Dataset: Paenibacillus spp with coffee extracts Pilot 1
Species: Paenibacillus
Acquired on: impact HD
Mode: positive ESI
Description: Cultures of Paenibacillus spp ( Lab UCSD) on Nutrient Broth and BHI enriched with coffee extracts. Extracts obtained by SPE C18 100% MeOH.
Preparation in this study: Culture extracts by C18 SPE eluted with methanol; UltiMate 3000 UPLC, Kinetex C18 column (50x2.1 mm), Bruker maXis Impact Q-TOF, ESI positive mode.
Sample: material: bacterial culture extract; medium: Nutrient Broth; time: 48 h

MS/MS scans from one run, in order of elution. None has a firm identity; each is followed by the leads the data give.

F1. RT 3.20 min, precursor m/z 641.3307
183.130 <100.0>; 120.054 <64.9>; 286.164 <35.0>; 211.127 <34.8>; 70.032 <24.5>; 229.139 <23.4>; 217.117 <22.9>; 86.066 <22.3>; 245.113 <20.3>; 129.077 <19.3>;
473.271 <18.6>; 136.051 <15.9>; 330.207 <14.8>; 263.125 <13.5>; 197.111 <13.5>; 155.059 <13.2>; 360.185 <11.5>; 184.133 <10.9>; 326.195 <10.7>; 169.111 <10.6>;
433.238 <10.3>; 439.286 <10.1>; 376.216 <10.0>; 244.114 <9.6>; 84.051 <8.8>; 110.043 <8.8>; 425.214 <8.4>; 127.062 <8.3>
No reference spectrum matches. Formula: undetermined.

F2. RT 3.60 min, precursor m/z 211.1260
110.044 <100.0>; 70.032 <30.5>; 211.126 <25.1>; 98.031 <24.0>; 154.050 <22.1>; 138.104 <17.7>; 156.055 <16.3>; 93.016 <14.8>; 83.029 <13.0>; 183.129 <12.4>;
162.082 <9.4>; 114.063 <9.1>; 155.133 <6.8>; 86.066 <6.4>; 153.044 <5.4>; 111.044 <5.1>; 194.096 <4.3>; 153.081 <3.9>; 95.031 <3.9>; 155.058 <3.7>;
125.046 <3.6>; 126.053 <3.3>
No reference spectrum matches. Formula: undetermined. Mass differences fit CO to 183.129.

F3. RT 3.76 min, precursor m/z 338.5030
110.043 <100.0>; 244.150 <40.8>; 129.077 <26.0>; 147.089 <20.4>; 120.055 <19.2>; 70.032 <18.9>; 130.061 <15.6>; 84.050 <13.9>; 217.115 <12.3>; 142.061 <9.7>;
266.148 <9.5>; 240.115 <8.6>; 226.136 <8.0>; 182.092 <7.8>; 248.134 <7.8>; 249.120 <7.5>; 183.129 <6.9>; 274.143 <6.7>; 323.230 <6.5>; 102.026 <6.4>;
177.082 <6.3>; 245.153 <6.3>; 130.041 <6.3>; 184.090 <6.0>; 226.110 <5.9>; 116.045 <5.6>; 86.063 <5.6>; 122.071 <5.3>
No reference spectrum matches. Formula: undetermined. By mass alone: 122.071 C6H8N3+.

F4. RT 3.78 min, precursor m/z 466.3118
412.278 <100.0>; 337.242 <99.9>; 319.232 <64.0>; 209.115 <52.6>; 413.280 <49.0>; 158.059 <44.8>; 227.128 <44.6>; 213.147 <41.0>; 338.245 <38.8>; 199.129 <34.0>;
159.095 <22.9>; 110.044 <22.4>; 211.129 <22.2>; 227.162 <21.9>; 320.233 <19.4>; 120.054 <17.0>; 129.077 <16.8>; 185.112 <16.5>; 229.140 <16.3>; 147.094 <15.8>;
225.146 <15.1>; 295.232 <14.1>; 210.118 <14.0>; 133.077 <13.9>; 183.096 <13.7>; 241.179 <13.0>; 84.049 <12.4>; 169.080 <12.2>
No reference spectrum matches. Formula: undetermined. Mass differences fit 3 H2O to 412.278.

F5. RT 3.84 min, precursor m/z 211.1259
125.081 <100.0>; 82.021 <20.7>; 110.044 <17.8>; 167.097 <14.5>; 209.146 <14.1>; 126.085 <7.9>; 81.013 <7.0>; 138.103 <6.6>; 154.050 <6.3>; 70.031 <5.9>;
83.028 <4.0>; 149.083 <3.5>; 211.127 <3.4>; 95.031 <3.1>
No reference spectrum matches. Formula: undetermined.

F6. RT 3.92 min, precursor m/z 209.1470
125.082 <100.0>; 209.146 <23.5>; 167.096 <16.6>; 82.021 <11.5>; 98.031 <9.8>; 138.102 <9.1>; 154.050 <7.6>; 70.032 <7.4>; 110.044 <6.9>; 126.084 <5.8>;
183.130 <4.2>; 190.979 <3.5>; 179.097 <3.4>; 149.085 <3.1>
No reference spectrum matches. Formula: undetermined.

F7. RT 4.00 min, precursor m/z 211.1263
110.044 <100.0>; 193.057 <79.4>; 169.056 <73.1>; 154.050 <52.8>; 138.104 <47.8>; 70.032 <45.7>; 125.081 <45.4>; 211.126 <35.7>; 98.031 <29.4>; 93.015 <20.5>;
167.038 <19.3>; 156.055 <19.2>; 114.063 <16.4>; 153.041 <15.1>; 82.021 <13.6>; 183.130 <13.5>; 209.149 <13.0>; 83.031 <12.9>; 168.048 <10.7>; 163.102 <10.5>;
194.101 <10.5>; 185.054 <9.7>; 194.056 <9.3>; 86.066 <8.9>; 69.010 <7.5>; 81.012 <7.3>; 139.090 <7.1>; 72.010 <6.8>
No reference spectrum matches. Formula: undetermined.

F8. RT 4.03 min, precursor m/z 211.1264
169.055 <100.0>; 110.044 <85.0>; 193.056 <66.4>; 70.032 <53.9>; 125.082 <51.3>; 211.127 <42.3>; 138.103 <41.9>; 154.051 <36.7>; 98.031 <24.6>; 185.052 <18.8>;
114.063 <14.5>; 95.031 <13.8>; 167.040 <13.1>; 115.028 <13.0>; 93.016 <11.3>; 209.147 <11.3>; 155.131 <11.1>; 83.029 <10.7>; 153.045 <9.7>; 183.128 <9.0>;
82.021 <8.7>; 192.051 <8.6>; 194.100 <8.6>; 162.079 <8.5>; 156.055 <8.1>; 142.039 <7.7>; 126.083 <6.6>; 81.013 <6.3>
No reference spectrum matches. Formula: undetermined.

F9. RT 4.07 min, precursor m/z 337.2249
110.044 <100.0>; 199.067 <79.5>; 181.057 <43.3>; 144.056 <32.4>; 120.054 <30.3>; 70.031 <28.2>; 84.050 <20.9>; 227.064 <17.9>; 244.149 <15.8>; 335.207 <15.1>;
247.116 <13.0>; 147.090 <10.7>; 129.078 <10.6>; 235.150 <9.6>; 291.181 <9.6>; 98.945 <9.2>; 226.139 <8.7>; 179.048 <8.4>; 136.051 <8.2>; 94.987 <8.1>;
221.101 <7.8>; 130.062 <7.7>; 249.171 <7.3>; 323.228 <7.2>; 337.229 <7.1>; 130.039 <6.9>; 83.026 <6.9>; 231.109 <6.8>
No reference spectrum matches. Formula: undetermined. By mass alone: 130.039 C7H4N3+.

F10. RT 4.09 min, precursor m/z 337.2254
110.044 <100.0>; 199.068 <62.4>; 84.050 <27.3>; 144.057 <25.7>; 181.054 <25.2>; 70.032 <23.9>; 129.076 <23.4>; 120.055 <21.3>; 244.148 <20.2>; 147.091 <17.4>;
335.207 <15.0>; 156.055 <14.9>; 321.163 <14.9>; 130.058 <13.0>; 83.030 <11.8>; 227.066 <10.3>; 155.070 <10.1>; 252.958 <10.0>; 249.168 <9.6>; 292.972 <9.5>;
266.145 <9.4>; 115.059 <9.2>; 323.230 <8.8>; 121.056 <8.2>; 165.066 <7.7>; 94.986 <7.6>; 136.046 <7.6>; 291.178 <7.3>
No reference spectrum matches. Formula: undetermined. By mass alone: 147.091 C9H11N2+.

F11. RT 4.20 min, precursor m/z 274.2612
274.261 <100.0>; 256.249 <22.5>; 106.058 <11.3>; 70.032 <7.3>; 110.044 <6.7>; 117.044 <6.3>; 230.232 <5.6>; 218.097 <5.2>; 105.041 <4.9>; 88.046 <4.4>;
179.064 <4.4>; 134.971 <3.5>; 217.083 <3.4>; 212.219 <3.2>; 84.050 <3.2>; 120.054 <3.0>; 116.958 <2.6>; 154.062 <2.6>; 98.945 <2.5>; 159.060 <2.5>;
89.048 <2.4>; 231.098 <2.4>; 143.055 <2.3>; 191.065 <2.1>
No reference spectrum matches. Formula: undetermined. Mass differences fit H2O to 256.249.

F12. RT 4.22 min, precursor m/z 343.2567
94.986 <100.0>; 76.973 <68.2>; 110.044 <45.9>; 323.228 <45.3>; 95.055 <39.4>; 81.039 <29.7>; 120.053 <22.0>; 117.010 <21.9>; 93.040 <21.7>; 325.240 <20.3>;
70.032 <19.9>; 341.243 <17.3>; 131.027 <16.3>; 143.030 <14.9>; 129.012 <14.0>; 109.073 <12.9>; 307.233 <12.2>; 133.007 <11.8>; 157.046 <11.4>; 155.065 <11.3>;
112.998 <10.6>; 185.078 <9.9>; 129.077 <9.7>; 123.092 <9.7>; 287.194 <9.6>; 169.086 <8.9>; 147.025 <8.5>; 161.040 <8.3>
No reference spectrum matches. Formula: undetermined. By mass alone: 123.092 C7H11N2+.

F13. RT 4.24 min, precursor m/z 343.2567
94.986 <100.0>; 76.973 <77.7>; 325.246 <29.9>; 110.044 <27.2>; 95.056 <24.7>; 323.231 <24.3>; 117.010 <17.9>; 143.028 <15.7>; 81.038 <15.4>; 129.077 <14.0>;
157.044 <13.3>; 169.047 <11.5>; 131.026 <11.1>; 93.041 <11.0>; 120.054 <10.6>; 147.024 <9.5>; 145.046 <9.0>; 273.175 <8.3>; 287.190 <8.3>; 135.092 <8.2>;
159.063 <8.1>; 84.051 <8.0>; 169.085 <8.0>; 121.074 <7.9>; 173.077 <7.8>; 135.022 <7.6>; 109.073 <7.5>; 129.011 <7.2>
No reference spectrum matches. Formula: undetermined. Mass differences fit H2O to 325.246. By mass alone: 135.092 C8H11N2+.

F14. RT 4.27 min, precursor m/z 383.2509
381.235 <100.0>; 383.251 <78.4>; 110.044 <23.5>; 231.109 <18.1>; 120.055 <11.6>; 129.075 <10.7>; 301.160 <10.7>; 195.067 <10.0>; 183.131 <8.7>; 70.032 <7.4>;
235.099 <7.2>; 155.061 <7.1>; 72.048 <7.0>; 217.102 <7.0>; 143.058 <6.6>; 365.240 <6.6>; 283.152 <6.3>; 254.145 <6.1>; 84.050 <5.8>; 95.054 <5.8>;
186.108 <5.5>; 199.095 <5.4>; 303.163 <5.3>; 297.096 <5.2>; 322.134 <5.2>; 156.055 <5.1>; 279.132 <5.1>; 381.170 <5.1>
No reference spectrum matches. Formula: undetermined. By mass alone: 156.055 C9H6N3+.

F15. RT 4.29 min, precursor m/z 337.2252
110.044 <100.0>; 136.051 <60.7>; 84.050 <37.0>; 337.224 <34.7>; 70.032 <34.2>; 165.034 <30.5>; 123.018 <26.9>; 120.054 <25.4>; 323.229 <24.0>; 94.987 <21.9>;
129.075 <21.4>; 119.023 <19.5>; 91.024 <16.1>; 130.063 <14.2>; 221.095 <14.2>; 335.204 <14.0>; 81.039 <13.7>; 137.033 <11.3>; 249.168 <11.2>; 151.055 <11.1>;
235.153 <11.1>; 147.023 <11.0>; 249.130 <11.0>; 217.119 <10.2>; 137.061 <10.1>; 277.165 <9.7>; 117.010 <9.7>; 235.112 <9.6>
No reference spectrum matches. Formula: undetermined. By mass alone: 123.018 C5H3N2O2+.

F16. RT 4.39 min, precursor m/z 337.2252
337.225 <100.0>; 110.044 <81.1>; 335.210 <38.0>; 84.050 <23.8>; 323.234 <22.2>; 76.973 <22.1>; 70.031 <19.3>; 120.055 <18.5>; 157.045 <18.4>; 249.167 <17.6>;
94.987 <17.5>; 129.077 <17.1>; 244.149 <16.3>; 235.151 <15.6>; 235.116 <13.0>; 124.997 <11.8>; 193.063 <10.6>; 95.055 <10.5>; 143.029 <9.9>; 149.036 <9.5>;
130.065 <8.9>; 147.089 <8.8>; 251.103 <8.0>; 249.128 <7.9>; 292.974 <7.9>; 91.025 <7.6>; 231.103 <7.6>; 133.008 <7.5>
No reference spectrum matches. Formula: undetermined. By mass alone: 130.065 C9H8N+.

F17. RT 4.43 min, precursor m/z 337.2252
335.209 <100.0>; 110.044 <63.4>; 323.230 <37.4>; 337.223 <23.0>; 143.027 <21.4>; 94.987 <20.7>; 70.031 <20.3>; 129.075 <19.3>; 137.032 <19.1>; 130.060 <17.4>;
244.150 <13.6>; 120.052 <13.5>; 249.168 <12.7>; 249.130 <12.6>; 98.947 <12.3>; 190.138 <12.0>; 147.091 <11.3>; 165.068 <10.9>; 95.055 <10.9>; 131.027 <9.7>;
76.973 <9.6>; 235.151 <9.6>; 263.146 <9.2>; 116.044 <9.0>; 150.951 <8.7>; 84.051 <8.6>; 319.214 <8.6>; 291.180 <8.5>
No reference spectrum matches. Formula: undetermined. By mass alone: 147.091 C9H11N2+.

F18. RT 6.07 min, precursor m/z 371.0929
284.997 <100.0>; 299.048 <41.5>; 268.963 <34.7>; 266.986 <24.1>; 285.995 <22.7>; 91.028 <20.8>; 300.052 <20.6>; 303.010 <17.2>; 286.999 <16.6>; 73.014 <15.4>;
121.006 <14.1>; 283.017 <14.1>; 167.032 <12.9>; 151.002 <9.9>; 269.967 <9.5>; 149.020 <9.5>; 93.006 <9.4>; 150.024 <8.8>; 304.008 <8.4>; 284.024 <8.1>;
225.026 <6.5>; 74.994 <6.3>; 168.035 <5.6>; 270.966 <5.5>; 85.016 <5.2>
Reads as iron adduct ion (FeC14H23N2O6+). A better scan would help confirm this.

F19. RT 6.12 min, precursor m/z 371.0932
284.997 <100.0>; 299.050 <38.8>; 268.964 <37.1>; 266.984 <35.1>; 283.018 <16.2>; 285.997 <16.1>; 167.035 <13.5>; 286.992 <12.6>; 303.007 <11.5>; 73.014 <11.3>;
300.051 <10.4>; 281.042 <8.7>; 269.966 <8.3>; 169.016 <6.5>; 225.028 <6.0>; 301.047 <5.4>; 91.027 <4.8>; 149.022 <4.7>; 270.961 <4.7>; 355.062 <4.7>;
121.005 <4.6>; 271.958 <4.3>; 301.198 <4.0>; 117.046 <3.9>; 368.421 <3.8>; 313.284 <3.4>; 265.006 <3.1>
Reads as iron adduct ion (FeC14H23N2O6+). A better scan would help confirm this.
